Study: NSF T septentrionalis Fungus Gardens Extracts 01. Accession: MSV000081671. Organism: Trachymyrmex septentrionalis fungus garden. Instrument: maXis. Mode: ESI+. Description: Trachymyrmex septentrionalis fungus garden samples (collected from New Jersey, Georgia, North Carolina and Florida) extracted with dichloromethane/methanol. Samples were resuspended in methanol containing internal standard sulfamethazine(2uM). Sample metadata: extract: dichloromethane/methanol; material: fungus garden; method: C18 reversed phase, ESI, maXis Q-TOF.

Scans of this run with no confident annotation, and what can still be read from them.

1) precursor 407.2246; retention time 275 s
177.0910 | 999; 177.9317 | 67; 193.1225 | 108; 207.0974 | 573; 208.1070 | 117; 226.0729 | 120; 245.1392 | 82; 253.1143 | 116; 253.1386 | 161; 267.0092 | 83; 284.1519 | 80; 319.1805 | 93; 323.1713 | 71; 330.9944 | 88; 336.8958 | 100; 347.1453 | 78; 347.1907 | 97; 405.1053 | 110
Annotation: No confident formula. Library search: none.

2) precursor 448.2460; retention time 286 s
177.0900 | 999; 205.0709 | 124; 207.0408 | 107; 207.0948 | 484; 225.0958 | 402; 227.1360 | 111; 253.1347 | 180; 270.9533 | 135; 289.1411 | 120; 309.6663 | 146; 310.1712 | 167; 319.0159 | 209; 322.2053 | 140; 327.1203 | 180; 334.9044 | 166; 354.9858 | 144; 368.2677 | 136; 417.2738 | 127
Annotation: Best ion formula, uncertain: C28H34NO4+. This scan alone may not settle the call. Some main peaks are unassigned, so the spectrum may be mixed.

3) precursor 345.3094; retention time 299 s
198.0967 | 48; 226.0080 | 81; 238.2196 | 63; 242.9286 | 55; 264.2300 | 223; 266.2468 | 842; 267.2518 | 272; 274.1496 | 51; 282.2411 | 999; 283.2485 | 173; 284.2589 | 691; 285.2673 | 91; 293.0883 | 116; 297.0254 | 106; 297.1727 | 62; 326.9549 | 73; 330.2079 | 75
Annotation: Tentative formulas, best first: C19H41N2O3+ (43% of fragment height). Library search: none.

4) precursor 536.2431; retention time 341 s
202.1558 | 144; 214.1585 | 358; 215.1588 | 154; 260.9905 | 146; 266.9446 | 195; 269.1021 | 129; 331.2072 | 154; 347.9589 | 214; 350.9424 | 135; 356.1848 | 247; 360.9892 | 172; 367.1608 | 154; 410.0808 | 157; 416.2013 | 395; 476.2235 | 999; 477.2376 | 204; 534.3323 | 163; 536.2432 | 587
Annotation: Best ion formula, uncertain: C25H39NNaO10+. This scan alone may not settle the call.
Assigned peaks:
- 202.1558: C12H21NNa+
- 214.1585: C15H20N+
- 269.1021: C13H17O6+
- 331.2072: C15H32NaO6+
- 367.1608: C15H27O10+
- 476.2235: C23H35NNaO8+ (C2H4O2 lost)
- 477.2376: C25H35NO8+•
- 536.2432: C25H39NNaO10+ (precursor)

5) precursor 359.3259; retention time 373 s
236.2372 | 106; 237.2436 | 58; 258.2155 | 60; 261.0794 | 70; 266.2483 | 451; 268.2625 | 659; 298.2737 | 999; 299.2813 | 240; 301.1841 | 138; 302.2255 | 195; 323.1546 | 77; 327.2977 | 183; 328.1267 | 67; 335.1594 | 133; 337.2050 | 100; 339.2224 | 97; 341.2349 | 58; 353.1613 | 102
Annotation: Neutral losses: C3H9NO2 to 268.2625. Tentative formulas, best first: C20H43N2O3+ (38% of fragment height). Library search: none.

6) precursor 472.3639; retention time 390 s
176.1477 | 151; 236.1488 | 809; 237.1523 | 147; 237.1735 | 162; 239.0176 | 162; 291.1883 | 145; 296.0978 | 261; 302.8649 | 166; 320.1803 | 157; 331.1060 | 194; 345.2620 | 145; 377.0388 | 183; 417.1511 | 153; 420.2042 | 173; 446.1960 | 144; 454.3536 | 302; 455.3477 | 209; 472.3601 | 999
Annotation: Best ion formula, uncertain: C26H50NO6+.

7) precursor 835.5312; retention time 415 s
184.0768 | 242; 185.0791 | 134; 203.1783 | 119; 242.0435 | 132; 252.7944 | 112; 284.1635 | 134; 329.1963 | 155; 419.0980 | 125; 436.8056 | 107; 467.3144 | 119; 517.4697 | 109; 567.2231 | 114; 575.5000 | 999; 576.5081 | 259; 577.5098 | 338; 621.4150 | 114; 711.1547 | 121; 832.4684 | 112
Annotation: Best ion formula, uncertain: C43H80O13P+.

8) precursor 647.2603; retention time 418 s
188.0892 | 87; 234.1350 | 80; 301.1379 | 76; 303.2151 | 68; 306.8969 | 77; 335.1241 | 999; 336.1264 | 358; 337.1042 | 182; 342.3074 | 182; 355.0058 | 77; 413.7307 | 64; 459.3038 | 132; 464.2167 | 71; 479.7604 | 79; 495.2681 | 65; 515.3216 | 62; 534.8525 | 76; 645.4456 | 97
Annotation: Best ion formula, uncertain: C38H40NaO8+.
Assigned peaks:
- 335.1241: C19H20NaO4+
- 337.1042: C18H18NaO5+
- 495.2681: C37H35O+

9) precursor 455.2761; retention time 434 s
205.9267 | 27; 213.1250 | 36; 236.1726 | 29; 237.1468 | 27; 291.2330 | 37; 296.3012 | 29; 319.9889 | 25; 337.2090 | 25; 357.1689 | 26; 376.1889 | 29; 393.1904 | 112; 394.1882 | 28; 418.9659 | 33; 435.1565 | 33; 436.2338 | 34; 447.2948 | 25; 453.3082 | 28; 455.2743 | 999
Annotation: Best ion formula, uncertain: C26H40NaO5+. Another ion of the same compound would help confirm this.

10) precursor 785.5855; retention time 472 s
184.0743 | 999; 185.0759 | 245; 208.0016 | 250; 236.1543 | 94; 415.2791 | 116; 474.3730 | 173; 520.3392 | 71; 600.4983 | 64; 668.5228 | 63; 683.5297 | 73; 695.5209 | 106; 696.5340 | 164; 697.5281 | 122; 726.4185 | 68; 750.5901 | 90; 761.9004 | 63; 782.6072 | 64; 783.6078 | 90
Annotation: Best ion formula, uncertain: C44H83NO8P+. What was isolated is the M+1 isotope of that ion.

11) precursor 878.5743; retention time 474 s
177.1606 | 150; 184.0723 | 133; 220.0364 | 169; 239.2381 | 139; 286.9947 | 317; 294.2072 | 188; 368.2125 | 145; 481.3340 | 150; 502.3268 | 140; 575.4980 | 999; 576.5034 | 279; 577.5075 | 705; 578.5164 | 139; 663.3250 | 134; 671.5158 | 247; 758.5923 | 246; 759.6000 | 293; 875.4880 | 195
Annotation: Best ion formula, uncertain: C45H85NO13P+. Class: Glycerophospholipids.
Assigned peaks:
- 184.0723: C5H15NO4P+
- 220.0364: C7H11NO5P+
- 286.9947: C10H8O8P+
- 294.2072: C17H28NO3+
- 481.3340: C34H43NO+•
- 578.5164: C36H68NO4+
- 671.5158: C42H72O4P+
- 759.6000: C43H83O10+

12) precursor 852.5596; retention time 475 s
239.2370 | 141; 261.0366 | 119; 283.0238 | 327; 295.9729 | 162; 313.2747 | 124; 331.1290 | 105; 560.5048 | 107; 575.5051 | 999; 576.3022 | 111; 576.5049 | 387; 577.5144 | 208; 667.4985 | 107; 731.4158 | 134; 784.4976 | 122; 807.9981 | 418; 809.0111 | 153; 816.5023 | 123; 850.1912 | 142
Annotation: Best ion formula, uncertain: C43H83NO13P+. Class: Glycerophospholipids.
Assigned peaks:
- 239.2370: C16H31O+
- 261.0366: C6H14O9P+
- 313.2747: C19H37O3+
- 331.1290: C15H24O6P+
- 560.5048: C36H66NO3+
- 784.4976: C38H75NO13P+ (C5H8 lost)

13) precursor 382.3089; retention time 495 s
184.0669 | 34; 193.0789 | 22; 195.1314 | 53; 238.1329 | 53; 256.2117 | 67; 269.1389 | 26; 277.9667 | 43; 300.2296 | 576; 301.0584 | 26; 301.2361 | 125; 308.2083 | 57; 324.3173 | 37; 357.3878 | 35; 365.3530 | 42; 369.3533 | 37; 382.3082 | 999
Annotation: Best ion formula, uncertain: C26H40NO+. This scan alone may not settle the call.

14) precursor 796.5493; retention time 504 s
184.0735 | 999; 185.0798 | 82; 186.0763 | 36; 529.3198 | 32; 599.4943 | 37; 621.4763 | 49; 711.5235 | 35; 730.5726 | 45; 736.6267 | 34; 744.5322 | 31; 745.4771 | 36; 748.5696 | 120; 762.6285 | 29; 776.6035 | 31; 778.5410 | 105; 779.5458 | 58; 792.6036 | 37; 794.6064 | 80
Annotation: Likely formula C44H78NO9P ([M+H]+, ion C44H79NO9P+). Class: Glycerophospholipids.
Assigned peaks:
- 184.0735: C5H15NO4P+
- 778.5410: C44H77NO8P+ (H2O lost)

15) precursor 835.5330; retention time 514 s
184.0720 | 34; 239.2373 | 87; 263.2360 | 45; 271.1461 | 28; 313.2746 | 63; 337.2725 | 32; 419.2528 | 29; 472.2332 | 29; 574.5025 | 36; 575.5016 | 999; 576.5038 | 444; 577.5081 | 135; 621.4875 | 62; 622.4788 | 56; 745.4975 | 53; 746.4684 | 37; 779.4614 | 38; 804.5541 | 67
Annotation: Likely formula C43H79O13P ([M+H]+, ion C43H80O13P+). Class: Glycerophospholipids.
Assigned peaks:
- 239.2373: C16H31O+
- 263.2360: C18H31O+
- 313.2746: C19H37O3+
- 575.5016: C37H67O4+
- 745.4975: C40H74O10P+ (C3H6O3 lost)
